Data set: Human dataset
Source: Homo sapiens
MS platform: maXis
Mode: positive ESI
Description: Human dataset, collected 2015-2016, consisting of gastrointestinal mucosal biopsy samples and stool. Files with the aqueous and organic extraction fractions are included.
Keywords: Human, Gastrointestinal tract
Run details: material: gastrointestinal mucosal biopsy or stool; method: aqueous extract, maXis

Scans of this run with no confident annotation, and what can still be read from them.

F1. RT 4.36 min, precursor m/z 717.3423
strong (>30%): 110.0705 [C5H8N3+] 120.0801 177.1017 [C10H13N2O+] 186.0865 [C7H12N3O3+] 205.0963 [C11H13N2O2+] 262.1171 [C13H16N3O3+] 372.1513 381.1877 471.2184
medium (5-30%): 129.0697 [C10H9+] 129.1019 159.0902 [C10H11N2+] 171.1134 [C8H15N2O2+] 201.1221 [C9H17N2O3+] 206.0982 217.0829 225.0982 [C9H13N4O3+] 229.1230 237.1348 [C11H17N4O2+] 243.1077 244.1311 244.1636 [C11H22N3O3+] 257.1248 263.1211 297.1136 307.1356 354.1393 356.1884 373.1484 416.1955 473.2127 577.2371 655.3436 [C33H47N6O8+ loss of CH2O3] 708.3222 712.3535 713.3665
Which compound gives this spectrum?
Ion formula probably C34H49N6O11+.
Candidates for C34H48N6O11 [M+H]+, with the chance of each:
  CC(C)CC(NC(=O)C(Cc1ccccc1)NC(=O)CNC(=O)CNC(=O)C(N)Cc1ccc(O)cc1)C(=O)NC1OC(CO)C(O)C(O)C1O, p=23%
  other, p=77%

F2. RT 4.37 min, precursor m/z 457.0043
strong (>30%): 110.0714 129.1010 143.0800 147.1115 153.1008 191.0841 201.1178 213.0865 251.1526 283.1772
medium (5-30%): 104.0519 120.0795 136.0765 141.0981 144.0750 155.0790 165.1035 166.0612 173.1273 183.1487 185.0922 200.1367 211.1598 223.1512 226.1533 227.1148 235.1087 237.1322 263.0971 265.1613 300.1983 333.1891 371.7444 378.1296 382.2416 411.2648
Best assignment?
By mass alone: 147.1115 C6H15N2O2+, 144.0750 C5H10N3O2+, 136.0765 C8H10NO+.

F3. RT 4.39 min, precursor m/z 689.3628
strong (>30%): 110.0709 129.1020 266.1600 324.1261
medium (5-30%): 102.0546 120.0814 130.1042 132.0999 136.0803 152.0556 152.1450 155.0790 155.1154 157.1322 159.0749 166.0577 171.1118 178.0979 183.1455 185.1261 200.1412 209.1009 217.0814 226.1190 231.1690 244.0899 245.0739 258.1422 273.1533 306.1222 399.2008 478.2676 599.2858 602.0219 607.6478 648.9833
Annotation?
By mass alone: 102.0546 C4H8NO2+.

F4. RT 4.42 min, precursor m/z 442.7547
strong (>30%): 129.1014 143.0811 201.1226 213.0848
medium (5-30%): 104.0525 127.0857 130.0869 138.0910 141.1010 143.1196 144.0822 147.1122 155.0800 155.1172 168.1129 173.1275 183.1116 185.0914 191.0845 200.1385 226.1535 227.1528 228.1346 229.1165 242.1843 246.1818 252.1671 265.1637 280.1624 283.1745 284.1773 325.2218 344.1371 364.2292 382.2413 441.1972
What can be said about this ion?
By mass alone: 130.0869 C6H12NO2+.

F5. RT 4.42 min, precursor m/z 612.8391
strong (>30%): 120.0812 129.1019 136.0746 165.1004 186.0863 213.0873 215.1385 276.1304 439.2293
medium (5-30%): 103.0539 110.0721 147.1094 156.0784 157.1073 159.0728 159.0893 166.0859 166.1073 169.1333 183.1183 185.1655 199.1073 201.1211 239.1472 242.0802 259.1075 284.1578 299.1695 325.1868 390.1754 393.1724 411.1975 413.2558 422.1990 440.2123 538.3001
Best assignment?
By mass alone: 103.0539 C8H7+.

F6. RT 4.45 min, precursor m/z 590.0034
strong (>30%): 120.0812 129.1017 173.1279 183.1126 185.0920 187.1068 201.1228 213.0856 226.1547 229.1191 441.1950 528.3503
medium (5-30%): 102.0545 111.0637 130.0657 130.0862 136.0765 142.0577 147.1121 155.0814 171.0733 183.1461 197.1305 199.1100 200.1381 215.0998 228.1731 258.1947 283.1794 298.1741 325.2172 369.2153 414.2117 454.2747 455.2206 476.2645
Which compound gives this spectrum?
By mass alone: 136.0765 C8H10NO+, 130.0657 C9H8N+, 102.0545 C4H8NO2+.

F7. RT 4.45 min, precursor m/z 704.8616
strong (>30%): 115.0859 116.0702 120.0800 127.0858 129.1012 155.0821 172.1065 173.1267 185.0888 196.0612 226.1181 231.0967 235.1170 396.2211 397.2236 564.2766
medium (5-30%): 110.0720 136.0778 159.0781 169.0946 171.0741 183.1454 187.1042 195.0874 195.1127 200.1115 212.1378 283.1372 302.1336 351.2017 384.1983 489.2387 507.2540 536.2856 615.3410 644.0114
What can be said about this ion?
By mass alone: 116.0702 C5H10NO2+, 115.0859 C5H11N2O+.

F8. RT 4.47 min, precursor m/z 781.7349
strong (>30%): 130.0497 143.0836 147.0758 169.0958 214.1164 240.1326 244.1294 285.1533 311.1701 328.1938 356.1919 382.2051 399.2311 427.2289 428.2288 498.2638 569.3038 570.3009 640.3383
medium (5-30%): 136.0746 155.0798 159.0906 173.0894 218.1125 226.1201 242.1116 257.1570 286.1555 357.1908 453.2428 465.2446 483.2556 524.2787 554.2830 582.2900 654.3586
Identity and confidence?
By mass alone: 130.0497 C5H8NO3+.

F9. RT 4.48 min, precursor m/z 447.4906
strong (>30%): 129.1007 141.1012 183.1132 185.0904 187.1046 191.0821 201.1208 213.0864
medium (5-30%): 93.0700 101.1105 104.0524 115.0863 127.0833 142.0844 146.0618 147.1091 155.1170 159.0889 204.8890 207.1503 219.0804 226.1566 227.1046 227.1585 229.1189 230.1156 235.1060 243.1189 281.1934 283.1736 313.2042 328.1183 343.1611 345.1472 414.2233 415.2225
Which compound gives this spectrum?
By mass alone: 115.0863 C5H11N2O+, 93.0700 C7H9+.

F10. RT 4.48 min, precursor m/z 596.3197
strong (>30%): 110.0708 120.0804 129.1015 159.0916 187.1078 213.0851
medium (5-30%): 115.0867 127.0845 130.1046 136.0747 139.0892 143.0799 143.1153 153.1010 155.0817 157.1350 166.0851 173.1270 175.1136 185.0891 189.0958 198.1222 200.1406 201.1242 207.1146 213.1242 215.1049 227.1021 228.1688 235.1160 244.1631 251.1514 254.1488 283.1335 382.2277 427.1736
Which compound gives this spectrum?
By mass alone: 115.0867 C5H11N2O+.

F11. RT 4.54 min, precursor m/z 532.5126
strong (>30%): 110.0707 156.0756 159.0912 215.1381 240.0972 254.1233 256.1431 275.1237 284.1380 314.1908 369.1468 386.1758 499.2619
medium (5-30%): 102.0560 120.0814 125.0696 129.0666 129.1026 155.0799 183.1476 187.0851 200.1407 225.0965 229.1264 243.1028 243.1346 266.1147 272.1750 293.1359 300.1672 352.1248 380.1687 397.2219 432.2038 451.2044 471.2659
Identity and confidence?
No confident match or formula.

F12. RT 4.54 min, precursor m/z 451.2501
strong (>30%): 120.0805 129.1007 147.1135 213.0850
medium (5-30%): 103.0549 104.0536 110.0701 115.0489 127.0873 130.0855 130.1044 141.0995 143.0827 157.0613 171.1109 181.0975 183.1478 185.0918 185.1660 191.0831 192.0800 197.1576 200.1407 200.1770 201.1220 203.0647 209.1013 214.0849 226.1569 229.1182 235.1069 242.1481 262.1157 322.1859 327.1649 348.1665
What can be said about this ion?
By mass alone: 127.0873 C6H11N2O+, 115.0489 C4H7N2O2+, 103.0549 C8H7+.

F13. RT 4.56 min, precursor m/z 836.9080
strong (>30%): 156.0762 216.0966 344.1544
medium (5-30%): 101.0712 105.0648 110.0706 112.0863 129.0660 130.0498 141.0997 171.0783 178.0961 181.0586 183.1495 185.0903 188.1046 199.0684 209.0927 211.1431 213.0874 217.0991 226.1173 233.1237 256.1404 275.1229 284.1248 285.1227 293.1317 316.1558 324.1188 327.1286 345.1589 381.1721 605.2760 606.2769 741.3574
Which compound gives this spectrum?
By mass alone: 130.0498 C5H8NO3+, 105.0648 C3H9N2O2+, 101.0712 C4H9N2O+.

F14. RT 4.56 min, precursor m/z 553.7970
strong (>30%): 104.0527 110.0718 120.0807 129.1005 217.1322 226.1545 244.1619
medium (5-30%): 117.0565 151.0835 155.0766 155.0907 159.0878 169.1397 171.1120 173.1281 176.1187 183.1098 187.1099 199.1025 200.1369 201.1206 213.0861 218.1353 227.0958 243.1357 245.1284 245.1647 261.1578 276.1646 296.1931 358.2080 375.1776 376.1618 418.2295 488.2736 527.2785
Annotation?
No confident match or formula.

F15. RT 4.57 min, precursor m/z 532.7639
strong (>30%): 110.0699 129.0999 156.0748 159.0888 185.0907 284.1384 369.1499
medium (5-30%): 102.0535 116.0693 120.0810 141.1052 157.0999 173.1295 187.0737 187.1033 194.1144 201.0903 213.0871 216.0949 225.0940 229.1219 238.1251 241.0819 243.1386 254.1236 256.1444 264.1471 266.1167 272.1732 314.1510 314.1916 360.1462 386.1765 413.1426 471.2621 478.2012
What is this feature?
By mass alone: 116.0693 C5H10NO2+, 102.0535 C4H8NO2+.

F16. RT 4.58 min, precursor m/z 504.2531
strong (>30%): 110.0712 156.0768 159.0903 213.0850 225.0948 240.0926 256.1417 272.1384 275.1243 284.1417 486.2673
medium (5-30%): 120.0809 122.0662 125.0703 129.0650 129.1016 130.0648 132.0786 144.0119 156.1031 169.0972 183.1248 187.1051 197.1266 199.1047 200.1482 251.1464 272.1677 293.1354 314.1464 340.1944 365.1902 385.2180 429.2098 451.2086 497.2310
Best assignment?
By mass alone: 130.0648 C9H8N+.
